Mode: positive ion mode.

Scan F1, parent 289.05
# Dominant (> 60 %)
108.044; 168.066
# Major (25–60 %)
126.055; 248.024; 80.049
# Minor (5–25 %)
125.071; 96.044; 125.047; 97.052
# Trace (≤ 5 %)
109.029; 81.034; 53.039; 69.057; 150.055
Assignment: By mass alone: 168.066 C8H10NO3+, 126.055 C6H8NO2+, 125.071 C6H9N2O+, 108.044 C6H6NO+, 96.044 C5H6NO+, 80.049 C5H6N+. No formula scored well. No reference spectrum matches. RT = 7.9 min

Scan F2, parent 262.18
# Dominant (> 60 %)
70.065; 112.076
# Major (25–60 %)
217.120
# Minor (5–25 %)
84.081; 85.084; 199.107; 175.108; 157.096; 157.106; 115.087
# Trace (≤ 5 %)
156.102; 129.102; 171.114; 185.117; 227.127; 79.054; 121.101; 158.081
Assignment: By mass alone: 112.076 C6H10NO+, 84.081 C5H10N+, 70.065 C4H8N+. Often a marker: 84.081 (lysine or pipecolate immonium), 70.065 (proline immonium); isomers are possible. No formula scored well. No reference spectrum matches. RT = 7.9 min

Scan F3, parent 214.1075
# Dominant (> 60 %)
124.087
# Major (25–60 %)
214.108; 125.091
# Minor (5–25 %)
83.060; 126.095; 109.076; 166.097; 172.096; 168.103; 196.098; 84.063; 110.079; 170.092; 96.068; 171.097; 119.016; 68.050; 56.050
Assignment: By mass alone: 172.096 C8H14NO3+, 170.092 C7H12N3O2+, 166.097 C8H12N3O+, 124.087 C6H10N3+, 109.076 C6H9N2+, 83.060 C4H7N2+, 68.050 C4H6N+, 56.050 C3H6N+. No formula scored well. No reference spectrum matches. RT = 7.9 min

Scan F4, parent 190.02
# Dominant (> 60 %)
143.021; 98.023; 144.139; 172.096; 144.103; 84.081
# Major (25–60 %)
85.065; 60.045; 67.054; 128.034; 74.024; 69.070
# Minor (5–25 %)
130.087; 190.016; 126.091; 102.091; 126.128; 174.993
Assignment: By mass alone: 98.023 C4H4NO2+. No formula scored well. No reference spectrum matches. RT = 7.9 min

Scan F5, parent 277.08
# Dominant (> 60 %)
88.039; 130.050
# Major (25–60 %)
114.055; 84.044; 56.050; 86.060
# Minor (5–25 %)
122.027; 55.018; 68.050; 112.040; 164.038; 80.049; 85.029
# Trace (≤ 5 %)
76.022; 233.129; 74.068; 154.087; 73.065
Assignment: By mass alone: 130.050 C5H8NO3+, 114.055 C5H8NO2+, 112.040 C5H6NO2+, 88.039 C3H6NO2+, 86.060 C4H8NO+, 85.029 C4H5O2+, 84.044 C4H6NO+, 80.049 C5H6N+, 68.050 C4H6N+, 56.050 C3H6N+, 55.018 C3H3O+. Often a marker: 84.044 (glutamate or glutamine fragment); isomers are possible. No formula scored well. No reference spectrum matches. RT = 8.0 min

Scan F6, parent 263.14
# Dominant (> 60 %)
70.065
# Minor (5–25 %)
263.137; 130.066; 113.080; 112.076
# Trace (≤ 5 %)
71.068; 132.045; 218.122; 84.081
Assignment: By mass alone: 130.066 C9H8N+, 112.076 C6H10NO+, 70.065 C4H8N+. Often a marker: 70.065 (proline immonium); isomers are possible. No formula scored well. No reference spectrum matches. RT = 8.0 min

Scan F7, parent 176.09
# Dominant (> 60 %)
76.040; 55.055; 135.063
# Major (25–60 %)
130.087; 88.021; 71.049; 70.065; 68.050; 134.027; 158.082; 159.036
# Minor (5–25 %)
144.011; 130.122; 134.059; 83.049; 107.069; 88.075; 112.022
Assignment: By mass alone: 88.075 C4H10NO+, 83.049 C5H7O+, 76.040 C2H6NO2+, 71.049 C4H7O+, 70.065 C4H8N+. Often a marker: 70.065 (proline immonium); isomers are possible. No formula scored well. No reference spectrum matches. RT = 8.0 min

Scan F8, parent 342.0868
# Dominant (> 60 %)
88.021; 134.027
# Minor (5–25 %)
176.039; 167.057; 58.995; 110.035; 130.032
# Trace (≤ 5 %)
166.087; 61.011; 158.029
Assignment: By mass alone: 110.035 C4H4N3O+. No formula scored well. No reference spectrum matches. RT = 8.0 min

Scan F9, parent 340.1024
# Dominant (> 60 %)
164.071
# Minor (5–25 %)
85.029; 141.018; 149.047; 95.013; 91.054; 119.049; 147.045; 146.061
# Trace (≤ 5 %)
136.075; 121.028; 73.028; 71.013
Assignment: By mass alone: 95.013 C5H3O2+, 91.054 C7H7+, 85.029 C4H5O2+. No formula scored well. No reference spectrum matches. RT = 8.1 min

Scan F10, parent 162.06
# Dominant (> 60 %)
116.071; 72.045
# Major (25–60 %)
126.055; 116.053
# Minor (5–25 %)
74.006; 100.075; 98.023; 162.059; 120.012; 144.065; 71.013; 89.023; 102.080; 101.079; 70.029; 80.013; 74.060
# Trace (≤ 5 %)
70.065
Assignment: By mass alone: 116.071 C5H10NO2+, 100.075 C5H10NO+, 74.060 C3H8NO+, 72.045 C3H6NO+, 71.013 C3H3O2+, 70.029 C3H4NO+. No formula scored well. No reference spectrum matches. RT = 8.1 min

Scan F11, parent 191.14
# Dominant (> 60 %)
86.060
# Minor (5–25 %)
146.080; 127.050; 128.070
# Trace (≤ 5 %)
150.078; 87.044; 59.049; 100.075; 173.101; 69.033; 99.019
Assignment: By mass alone: 86.060 C4H8NO+. No formula scored well. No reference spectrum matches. RT = 8.1 min

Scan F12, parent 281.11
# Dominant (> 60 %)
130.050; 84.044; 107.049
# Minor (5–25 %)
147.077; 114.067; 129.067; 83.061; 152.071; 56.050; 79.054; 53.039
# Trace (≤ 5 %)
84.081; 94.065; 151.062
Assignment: By mass alone: 152.071 C8H10NO2+, 147.077 C5H11N2O3+, 130.050 C5H8NO3+, 107.049 C7H7O+, 84.044 C4H6NO+, 83.061 C4H7N2+, 79.054 C6H7+, 56.050 C3H6N+, 53.039 C4H5+. Often a marker: 84.044 (glutamate or glutamine fragment); isomers are possible. No formula scored well. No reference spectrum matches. RT = 8.1 min

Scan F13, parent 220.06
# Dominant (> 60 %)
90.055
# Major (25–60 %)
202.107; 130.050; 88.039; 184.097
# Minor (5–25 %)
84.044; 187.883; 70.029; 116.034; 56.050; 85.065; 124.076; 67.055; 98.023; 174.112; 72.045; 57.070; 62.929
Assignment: By mass alone: 130.050 C5H8NO3+, 124.076 C7H10NO+, 116.034 C4H6NO3+, 98.023 C4H4NO2+, 88.039 C3H6NO2+, 85.065 C5H9O+, 84.044 C4H6NO+, 72.045 C3H6NO+, 70.029 C3H4NO+, 67.055 C5H7+, 57.070 C4H9+, 56.050 C3H6N+. Often a marker: 84.044 (glutamate or glutamine fragment); isomers are possible. No formula scored well. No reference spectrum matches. RT = 8.1 min

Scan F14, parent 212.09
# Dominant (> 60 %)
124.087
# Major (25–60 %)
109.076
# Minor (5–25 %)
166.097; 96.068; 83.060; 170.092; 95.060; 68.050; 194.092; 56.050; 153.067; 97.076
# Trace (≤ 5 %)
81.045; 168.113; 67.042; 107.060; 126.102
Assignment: By mass alone: 170.092 C7H12N3O2+, 166.097 C8H12N3O+, 109.076 C6H9N2+, 95.060 C5H7N2+, 83.060 C4H7N2+, 68.050 C4H6N+, 56.050 C3H6N+. No formula scored well. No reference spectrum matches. RT = 8.1 min

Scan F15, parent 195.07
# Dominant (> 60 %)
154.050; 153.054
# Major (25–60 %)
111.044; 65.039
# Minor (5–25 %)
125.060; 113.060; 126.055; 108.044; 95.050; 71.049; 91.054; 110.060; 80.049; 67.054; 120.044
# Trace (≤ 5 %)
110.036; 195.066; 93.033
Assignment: By mass alone: 91.054 C7H7+, 80.049 C5H6N+, 71.049 C4H7O+, 67.054 C5H7+, 65.039 C5H5+. No formula scored well. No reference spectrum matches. RT = 8.1 min

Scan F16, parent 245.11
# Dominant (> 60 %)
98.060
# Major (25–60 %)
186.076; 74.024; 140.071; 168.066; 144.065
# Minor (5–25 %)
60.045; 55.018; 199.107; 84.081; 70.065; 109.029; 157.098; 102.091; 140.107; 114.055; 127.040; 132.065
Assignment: By mass alone: 132.065 C5H10NO3+, 84.081 C5H10N+, 74.024 C2H4NO2+, 70.065 C4H8N+, 60.045 C2H6NO+. Often a marker: 84.081 (lysine or pipecolate immonium), 70.065 (proline immonium); isomers are possible. No formula scored well. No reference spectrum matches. RT = 8.1 min

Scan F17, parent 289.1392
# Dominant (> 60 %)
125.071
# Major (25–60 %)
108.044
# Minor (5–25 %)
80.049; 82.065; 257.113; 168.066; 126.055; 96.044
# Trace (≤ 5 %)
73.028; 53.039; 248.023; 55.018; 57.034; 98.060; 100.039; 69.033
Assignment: By mass alone: 168.066 C8H10NO3+, 126.055 C6H8NO2+, 125.071 C6H9N2O+, 108.044 C6H6NO+, 96.044 C5H6NO+, 82.065 C5H8N+, 80.049 C5H6N+. No formula scored well. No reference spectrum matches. RT = 8.1 min

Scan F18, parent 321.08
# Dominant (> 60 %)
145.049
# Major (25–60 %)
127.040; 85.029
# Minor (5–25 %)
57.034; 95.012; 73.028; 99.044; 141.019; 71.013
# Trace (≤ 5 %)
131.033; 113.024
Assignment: By mass alone: 141.019 C6H5O4+, 127.040 C6H7O3+, 99.044 C5H7O2+, 95.012 C5H3O2+, 85.029 C4H5O2+, 73.028 C3H5O2+, 71.013 C3H3O2+, 57.034 C3H5O+. No formula scored well. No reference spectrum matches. RT = 8.1 min

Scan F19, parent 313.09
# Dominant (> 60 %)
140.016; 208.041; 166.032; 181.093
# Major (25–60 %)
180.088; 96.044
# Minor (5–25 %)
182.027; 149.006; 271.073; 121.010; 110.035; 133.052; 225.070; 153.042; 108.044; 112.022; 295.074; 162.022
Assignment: By mass alone: 110.035 C4H4N3O+, 108.044 C6H6NO+, 96.044 C5H6NO+. No formula scored well. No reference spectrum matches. RT = 8.2 min

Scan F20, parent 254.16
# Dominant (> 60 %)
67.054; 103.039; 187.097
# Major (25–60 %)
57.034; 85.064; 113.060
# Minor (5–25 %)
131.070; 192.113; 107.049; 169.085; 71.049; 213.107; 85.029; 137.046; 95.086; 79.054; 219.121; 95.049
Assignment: By mass alone: 137.046 C5H5N4O+. No formula scored well. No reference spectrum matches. RT = 8.2 min

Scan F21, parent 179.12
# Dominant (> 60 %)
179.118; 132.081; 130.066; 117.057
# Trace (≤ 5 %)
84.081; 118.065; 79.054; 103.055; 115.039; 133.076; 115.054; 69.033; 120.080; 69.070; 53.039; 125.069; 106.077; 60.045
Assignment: No formula scored well. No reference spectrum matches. RT = 8.2 min

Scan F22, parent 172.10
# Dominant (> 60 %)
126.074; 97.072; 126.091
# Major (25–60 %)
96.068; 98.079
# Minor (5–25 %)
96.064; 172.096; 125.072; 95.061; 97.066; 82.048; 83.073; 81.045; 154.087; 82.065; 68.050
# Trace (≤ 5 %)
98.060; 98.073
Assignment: No formula scored well. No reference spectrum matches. RT = 8.2 min

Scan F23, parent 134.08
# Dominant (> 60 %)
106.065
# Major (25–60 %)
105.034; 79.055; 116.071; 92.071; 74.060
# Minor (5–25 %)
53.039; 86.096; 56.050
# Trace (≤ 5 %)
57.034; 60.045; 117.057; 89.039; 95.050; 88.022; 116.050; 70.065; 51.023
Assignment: By mass alone: 116.071 C5H10NO2+, 92.071 C3H10NO2+, 86.096 C5H12N+, 74.060 C3H8NO+, 56.050 C3H6N+. No formula scored well. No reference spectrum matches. RT = 8.2 min

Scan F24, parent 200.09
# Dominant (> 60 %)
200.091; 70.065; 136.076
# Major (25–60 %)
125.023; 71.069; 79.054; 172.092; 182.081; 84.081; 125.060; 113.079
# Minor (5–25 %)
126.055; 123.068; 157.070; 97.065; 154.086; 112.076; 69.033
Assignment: By mass alone: 154.086 C8H12NO2+, 136.076 C8H10NO+, 126.055 C6H8NO2+, 125.060 C7H9O2+, 112.076 C6H10NO+, 97.065 C6H9O+, 84.081 C5H10N+, 79.054 C6H7+, 70.065 C4H8N+, 69.033 C4H5O+. Often a marker: 136.076 (tyrosine immonium), 84.081 (lysine or pipecolate immonium), 70.065 (proline immonium); isomers are possible. No formula scored well. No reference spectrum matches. RT = 8.2 min

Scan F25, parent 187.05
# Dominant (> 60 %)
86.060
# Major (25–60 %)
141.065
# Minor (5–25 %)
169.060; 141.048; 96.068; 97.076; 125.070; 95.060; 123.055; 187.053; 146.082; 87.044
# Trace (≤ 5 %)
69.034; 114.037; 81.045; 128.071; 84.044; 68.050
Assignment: No formula scored well. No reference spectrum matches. RT = 8.2 min

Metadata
Species: Homo sapiens
Instrument: Q Exactive
Preparation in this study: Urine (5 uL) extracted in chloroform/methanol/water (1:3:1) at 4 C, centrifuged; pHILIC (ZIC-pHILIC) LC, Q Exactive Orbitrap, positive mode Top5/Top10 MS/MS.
Method: pHILIC, Q Exactive, positive mode MS/MS
Smoking: Smoker
Material: urine
Clinical group: resistant hypertension patients
Extract: chloroform/methanol/water (1:3:1)
Study: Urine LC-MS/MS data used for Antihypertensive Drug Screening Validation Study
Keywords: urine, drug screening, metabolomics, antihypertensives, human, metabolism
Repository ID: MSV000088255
